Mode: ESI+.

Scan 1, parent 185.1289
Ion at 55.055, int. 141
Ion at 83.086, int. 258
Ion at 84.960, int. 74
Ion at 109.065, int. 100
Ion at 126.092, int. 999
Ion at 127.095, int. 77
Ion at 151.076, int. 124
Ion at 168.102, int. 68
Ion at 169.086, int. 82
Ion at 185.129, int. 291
Likely formula C9H16N2O2 ([M+H]+, ion C9H17N2O2+). Eluted at 2.0 min.
Peaks:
- m/z 55.055 C4H7+
- m/z 83.086 C6H11+
- m/z 109.065 C7H9O+
- m/z 126.092 C7H12NO+
- m/z 168.102 C9H14NO2+
- m/z 185.129 C9H17N2O2+ (precursor)

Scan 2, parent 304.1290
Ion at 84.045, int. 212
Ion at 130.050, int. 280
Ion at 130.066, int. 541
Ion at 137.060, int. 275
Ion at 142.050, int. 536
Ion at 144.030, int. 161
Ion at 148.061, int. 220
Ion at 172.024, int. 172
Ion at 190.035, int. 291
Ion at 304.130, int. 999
Low-mass fragments fit 148.061 C5H10NO4+, 144.030 C5H6NO4+, 142.050 C6H8NO3+, 137.060 C8H9O2+, 130.066 C9H8N+, 130.050 C5H8NO3+, 84.045 C4H6NO+. Commonly read as 130.066 (indole methylene), 84.045 (glutamate or glutamine fragment), though other structures fit. Eluted at 2.0 min.

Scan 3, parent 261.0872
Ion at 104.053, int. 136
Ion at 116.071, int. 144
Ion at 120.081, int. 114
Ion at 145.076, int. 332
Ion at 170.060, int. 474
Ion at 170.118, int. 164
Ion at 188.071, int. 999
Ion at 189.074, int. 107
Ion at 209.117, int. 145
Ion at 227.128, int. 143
Ion formula probably C13H13N2O4+. Eluted at 2.0 min.
Peaks:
- m/z 120.081 C8H10N+
- m/z 145.076 C9H9N2+
- m/z 170.060 C11H8NO+
- m/z 188.071 C11H10NO2+
Ranked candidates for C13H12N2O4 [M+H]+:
- O=C(O)C1Cc2c([nH]c3ccccc23)C(C(=O)O)N1 (19%)
- O=CC(=O)NC(Cc1c[nH]c2ccccc12)C(=O)O (in silico) (5%)
- other (76%)

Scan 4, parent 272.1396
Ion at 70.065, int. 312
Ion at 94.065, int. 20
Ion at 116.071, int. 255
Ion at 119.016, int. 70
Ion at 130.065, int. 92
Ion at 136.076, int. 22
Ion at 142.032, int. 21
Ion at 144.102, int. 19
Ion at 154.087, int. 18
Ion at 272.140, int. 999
Ion formula probably C15H18N3O2+. Eluted at 2.0 min.
Peaks:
- m/z 70.065 C4H8N+
- m/z 94.065 C6H8N+
- m/z 116.071 C5H10NO2+
- m/z 130.065 C9H8N+
- m/z 136.076 C8H10NO+
- m/z 144.102 C7H14NO2+
- m/z 154.087 C8H12NO2+
- m/z 272.140 C15H18N3O2+ (precursor)

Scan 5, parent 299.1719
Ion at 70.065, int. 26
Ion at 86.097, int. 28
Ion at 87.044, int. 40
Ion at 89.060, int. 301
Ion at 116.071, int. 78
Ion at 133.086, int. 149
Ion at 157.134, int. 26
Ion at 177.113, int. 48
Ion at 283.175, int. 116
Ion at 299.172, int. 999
Ion formula probably C13H23N4O4+. This spectrum alone may not be enough to confirm it. Eluted at 2.0 min.
Peaks:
- m/z 70.065 C4H8N+
- m/z 86.097 C5H12N+
- m/z 87.044 C4H7O2+
- m/z 89.060 C4H9O2+
- m/z 116.071 C5H10NO2+
- m/z 133.086 C6H13O3+
- m/z 157.134 C8H17N2O+
- m/z 177.113 C8H17O4+
- m/z 299.172 C13H23N4O4+ (precursor)

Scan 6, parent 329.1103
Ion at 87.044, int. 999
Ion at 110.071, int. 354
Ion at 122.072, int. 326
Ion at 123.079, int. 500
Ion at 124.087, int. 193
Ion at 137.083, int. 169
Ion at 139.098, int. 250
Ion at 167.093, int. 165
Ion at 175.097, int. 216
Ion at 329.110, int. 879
Low-mass fragments fit 167.093 C7H11N4O+, 139.098 C6H11N4+, 137.083 C6H9N4+, 124.087 C6H10N3+, 122.072 C6H8N3+, 110.071 C5H8N3+, 87.044 C4H7O2+. Commonly read as 110.071 (histidine immonium), though other structures fit. Formula candidates: C12H17N4O7+, score 0.10. Eluted at 2.1 min.

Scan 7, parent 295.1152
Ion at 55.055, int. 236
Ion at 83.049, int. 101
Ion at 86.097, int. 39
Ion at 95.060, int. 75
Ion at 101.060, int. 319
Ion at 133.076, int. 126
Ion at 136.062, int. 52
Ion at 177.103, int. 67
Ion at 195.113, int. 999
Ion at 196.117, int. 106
Likely formula C11H14N6O4 ([M+H]+, ion C11H15N6O4+). A better scan would help confirm this. Eluted at 2.1 min.
Peaks:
- m/z 55.055 C4H7+
- m/z 83.049 C5H7O+
- m/z 95.060 C5H7N2+
- m/z 101.060 C5H9O2+
- m/z 133.076 C8H9N2+
- m/z 136.062 C5H6N5+

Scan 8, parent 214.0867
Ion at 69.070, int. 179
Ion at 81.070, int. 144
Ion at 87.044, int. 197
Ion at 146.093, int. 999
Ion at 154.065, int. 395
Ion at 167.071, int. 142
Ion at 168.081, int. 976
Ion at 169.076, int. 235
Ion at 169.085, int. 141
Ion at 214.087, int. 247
Ion formula probably C13H12NO2+. A better scan would help confirm this. Eluted at 2.2 min.

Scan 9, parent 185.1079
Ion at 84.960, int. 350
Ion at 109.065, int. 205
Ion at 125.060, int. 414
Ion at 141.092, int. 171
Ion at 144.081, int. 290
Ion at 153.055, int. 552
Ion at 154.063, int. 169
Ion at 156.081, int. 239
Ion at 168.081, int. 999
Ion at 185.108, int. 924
Likely formula C12H12N2 ([M+H]+, ion C12H13N2+). Eluted at 2.2 min.

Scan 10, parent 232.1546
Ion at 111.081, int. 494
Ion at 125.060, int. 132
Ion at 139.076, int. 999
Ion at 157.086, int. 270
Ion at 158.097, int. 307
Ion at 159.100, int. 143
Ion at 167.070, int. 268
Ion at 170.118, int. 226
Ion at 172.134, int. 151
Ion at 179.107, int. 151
Composition C11H22NO4+; not identified further. A better scan would help confirm this. Eluted at 2.3 min.
Peaks:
- m/z 111.081 C7H11O+
- m/z 125.060 C7H9O2+
- m/z 139.076 C8H11O2+
- m/z 157.086 C8H13O3+
- m/z 170.118 C9H16NO2+
- m/z 172.134 C9H18NO2+
- m/z 179.107 C11H15O2+

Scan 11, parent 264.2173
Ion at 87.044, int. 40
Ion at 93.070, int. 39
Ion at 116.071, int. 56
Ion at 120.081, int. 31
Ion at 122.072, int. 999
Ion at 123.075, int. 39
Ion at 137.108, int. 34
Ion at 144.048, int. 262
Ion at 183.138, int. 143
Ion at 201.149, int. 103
Ion formula probably C13H30NO4+. A better scan would help confirm this. Eluted at 2.3 min.

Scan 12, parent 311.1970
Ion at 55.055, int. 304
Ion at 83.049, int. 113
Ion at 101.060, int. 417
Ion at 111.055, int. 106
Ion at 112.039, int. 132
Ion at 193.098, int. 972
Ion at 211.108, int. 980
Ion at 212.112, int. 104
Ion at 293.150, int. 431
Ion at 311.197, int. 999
Ion formula probably C16H27N2O4+. This ion alone may not settle the call. Eluted at 2.3 min.
Peaks:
- m/z 55.055 C4H7+
- m/z 83.049 C5H7O+
- m/z 101.060 C5H9O2+
- m/z 111.055 C5H7N2O+
- m/z 112.039 C5H6NO2+
- m/z 193.098 C10H13N2O2+
- m/z 211.108 C10H15N2O3+
- m/z 311.197 C16H27N2O4+ (precursor)

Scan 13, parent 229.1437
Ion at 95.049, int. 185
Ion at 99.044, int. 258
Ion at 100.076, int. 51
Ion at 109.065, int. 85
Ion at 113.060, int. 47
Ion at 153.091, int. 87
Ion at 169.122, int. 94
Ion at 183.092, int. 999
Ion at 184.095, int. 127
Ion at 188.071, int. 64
Likely formula C12H20O4 ([M+H]+, ion C12H21O4+). Eluted at 2.3 min.

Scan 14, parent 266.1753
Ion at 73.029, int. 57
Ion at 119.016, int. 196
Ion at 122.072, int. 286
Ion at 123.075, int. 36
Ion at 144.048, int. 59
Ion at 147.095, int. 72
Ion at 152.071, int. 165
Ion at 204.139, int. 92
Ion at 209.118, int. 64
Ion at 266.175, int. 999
Likely formula C15H23NO3 ([M+H]+, ion C15H24NO3+). Eluted at 2.3 min.

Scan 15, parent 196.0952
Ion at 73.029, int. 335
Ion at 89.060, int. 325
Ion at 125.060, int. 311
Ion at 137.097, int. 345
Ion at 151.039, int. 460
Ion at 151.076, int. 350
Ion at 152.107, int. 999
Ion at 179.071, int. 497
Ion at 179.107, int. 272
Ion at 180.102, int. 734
Composition C8H15NNaO3+; not identified further. This ion alone may not settle the call. Eluted at 2.4 min.

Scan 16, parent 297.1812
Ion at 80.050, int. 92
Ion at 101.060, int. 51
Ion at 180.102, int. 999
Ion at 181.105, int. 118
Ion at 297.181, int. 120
Ion formula probably C15H25N2O4+. A better scan would help confirm this. Eluted at 2.4 min.
Peaks:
- m/z 80.050 C5H6N+
- m/z 101.060 C5H9O2+
- m/z 180.102 C10H14NO2+
- m/z 297.181 C15H25N2O4+ (precursor)

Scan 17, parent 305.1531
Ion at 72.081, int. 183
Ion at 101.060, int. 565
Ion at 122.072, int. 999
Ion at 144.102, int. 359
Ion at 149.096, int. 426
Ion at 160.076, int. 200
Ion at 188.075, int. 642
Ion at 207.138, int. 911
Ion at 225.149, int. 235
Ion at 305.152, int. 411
Likely formula C13H24N2O4S ([M+H]+, ion C13H25N2O4S+). A better scan would help confirm this. Eluted at 2.4 min.
Peaks:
- m/z 72.081 C4H10N+
- m/z 101.060 C5H9O2+
- m/z 144.102 C7H14NO2+
- m/z 149.096 C10H13O+
- m/z 160.076 C10H10NO+
- m/z 188.075 C8H14NO2S+
- m/z 207.138 C13H19O2+
- m/z 225.149 C13H21O3+
- m/z 305.152 C13H25N2O4S+ (precursor)

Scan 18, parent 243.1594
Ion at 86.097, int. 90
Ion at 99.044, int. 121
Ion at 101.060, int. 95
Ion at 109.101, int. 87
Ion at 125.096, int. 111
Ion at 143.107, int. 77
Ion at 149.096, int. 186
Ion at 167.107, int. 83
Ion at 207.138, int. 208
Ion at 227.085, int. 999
Likely formula C13H22O4 ([M+H]+, ion C13H23O4+). Some main peaks are unassigned, so the spectrum may be mixed. Eluted at 2.4 min.

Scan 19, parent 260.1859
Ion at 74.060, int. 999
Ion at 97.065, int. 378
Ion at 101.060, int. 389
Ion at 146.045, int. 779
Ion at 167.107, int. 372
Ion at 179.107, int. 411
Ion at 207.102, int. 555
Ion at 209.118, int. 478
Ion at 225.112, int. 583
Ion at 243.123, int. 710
Ion formula probably C13H26NO4+. Eluted at 2.4 min.
Peaks:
- m/z 97.065 C6H9O+
- m/z 101.060 C5H9O2+
- m/z 167.107 C10H15O2+
- m/z 179.107 C11H15O2+

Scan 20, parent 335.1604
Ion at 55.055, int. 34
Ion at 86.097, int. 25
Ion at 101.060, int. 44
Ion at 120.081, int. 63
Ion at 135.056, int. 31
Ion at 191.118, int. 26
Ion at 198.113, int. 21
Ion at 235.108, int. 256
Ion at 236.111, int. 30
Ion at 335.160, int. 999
Ion formula probably C17H23N2O5+. A better scan would help confirm this. Eluted at 2.4 min.
Peaks:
- m/z 55.055 C4H7+
- m/z 86.097 C5H12N+
- m/z 101.060 C5H9O2+
- m/z 120.081 C8H10N+
- m/z 135.056 C7H7N2O+
- m/z 191.118 C11H15N2O+
- m/z 198.113 C10H16NO3+
- m/z 235.108 C12H15N2O3+
- m/z 335.160 C17H23N2O5+ (precursor)

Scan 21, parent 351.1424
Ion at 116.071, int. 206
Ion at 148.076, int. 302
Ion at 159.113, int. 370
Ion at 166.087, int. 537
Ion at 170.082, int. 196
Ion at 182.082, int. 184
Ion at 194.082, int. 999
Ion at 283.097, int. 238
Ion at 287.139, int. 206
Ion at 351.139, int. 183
Low-mass fragments fit 170.082 C8H12NO3+, 159.113 C7H15N2O2+, 116.071 C5H10NO2+. Formula candidates: C14H19N6O5+, score 0.09. Eluted at 2.5 min.

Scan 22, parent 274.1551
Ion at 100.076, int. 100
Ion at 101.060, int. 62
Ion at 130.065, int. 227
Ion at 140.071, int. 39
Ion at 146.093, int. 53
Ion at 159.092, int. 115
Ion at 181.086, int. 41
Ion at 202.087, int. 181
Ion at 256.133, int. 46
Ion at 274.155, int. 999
Ion formula probably C15H20N3O2+. Eluted at 2.5 min.
Peaks:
- m/z 100.076 C5H10NO+
- m/z 101.060 C5H9O2+
- m/z 130.065 C9H8N+
- m/z 140.071 C7H10NO2+
- m/z 146.093 C5H12N3O2+
- m/z 159.092 C10H11N2+
- m/z 202.087 C12H12NO2+
- m/z 274.155 C15H20N3O2+ (precursor)

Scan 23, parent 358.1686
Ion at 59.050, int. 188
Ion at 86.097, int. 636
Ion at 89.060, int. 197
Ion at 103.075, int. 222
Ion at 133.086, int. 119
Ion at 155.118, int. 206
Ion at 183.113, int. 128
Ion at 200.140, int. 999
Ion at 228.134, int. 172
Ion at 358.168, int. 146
Low-mass fragments fit 155.118 C8H15N2O+, 133.086 C6H13O3+, 103.075 C5H11O2+, 89.060 C4H9O2+, 86.097 C5H12N+, 59.050 C3H7O+. Commonly read as 89.060 (polyethylene glycol unit), 86.097 (leucine or isoleucine immonium), though other structures fit. Eluted at 2.5 min.

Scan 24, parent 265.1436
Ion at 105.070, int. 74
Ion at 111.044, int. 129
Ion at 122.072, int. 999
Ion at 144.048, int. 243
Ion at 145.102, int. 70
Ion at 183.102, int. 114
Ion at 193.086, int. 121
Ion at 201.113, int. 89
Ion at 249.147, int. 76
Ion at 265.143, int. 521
Likely formula C15H20O4 ([M+H]+, ion C15H21O4+). Eluted at 2.6 min.

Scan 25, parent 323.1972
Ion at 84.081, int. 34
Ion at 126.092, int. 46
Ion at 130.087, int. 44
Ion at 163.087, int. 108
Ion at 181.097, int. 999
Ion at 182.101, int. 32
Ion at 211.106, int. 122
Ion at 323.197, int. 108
Formula candidates: C17H27N2O4+, score 0.30. Eluted at 2.6 min.

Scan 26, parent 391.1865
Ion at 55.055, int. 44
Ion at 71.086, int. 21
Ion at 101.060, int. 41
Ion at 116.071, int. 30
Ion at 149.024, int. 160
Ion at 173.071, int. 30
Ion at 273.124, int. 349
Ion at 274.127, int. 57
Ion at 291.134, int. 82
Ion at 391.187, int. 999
Formula candidates: C20H27N2O6+, score 0.65. If C20H27N2O6+: main product ions: 291.134 C15H19N2O4+, 273.124 C15H17N2O3+, 173.071 C10H9N2O+, 149.024 C8H5O3+, 116.071 C5H10NO2+, 101.060 C5H9O2+, 71.086 C5H11+, 55.055 C4H7+. Eluted at 2.6 min.

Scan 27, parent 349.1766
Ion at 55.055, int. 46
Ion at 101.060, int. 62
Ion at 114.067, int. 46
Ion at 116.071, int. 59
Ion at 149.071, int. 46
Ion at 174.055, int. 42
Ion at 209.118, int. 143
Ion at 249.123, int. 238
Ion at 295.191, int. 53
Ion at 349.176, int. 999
Likely formula C18H24N2O5 ([M+H]+, ion C18H25N2O5+). A better scan would help confirm this. Eluted at 2.6 min.
Peaks:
- m/z 55.055 C4H7+
- m/z 101.060 C5H9O2+
- m/z 116.071 C5H10NO2+
- m/z 149.071 C8H9N2O+
- m/z 174.055 C10H8NO2+
- m/z 209.118 C12H17O3+
- m/z 249.123 C13H17N2O3+
- m/z 349.176 C18H25N2O5+ (precursor)

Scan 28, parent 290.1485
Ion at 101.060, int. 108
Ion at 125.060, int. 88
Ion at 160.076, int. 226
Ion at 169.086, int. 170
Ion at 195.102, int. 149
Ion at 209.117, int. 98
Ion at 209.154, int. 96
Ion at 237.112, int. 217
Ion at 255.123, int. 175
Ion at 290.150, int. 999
Low-mass fragments fit 125.060 C7H9O2+, 101.060 C5H9O2+. Eluted at 2.6 min.

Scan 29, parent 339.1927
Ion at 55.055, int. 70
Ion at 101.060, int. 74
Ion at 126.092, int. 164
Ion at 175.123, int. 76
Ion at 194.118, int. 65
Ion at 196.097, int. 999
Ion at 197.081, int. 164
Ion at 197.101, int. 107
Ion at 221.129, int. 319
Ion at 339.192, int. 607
Ion formula probably C17H27N2O5+. A better scan would help confirm this. Eluted at 2.7 min.
Peaks:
- m/z 55.055 C4H7+
- m/z 101.060 C5H9O2+
- m/z 126.092 C7H12NO+
- m/z 175.123 C11H15N2+
- m/z 194.118 C11H16NO2+
- m/z 196.097 C10H14NO3+
- m/z 197.081 C10H13O4+
- m/z 221.129 C12H17N2O2+
- m/z 339.192 C17H27N2O5+ (precursor)

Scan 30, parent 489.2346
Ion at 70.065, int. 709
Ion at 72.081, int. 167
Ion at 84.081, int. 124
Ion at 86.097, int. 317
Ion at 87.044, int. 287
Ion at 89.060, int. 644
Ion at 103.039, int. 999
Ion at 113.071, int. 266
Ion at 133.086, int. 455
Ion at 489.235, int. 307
Likely formula C24H32N4O7 ([M+H]+, ion C24H33N4O7+). A better scan would help confirm this. Eluted at 2.7 min.
Peaks:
- m/z 70.065 C4H8N+
- m/z 72.081 C4H10N+
- m/z 84.081 C5H10N+
- m/z 86.097 C5H12N+
- m/z 87.044 C4H7O2+
- m/z 103.039 C4H7O3+
- m/z 113.071 C5H9N2O+
- m/z 489.235 C24H33N4O7+ (precursor)

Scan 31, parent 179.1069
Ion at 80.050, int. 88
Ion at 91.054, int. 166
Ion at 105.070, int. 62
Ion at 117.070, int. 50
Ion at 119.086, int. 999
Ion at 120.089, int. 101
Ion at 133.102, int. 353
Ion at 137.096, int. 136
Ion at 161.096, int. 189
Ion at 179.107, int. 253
Likely formula C11H14O2 ([M+H]+, ion C11H15O2+). Eluted at 2.7 min.
Peaks:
- m/z 91.054 C7H7+
- m/z 105.070 C8H9+
- m/z 117.070 C9H9+
- m/z 119.086 C9H11+
- m/z 133.102 C10H13+
- m/z 137.096 C9H13O+
- m/z 161.096 C11H13O+
- m/z 179.107 C11H15O2+ (precursor)

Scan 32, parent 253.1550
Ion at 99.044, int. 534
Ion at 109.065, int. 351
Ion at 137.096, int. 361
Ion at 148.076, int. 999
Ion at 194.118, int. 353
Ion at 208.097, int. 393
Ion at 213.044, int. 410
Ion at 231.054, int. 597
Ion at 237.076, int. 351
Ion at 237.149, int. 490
Likely formula C13H17NO3 ([M+NH4]+, ion C13H21N2O3+). Eluted at 2.7 min.
Peaks:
- m/z 99.044 C5H7O2+
- m/z 109.065 C7H9O+
- m/z 137.096 C9H13O+
- m/z 148.076 C9H10NO+
- m/z 194.118 C11H16NO2+
- m/z 208.097 C11H14NO3+

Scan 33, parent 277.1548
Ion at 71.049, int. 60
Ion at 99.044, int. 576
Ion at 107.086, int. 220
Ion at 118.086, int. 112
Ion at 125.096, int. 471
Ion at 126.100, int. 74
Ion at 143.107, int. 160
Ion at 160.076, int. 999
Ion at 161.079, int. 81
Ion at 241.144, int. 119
Ion formula probably C15H21N2O3+. Eluted at 2.7 min.
Peaks:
- m/z 71.049 C4H7O+
- m/z 99.044 C5H7O2+
- m/z 107.086 C8H11+
- m/z 118.086 C5H12NO2+
- m/z 125.096 C8H13O+
- m/z 143.107 C8H15O2+
- m/z 160.076 C10H10NO+

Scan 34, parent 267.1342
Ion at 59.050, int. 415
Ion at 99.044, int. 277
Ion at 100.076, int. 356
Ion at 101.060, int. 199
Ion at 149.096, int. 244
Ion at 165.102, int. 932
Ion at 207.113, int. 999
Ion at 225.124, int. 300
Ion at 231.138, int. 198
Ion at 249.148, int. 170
Ion formula probably C13H19N2O4+. This ion alone may not settle the call. Eluted at 2.7 min.
Peaks:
- m/z 59.050 C3H7O+
- m/z 99.044 C5H7O2+
- m/z 100.076 C5H10NO+
- m/z 101.060 C5H9O2+
- m/z 149.096 C10H13O+
- m/z 165.102 C9H13N2O+
- m/z 207.113 C11H15N2O2+
- m/z 225.124 C11H17N2O3+

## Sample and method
Species: Homo sapiens
Acquired on: Q Exactive
Study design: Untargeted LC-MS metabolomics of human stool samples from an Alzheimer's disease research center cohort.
Sample: material: stool
Data set: U19 Stanford ADRC Samples
Keywords: metabolomics, stool samples
MassIVE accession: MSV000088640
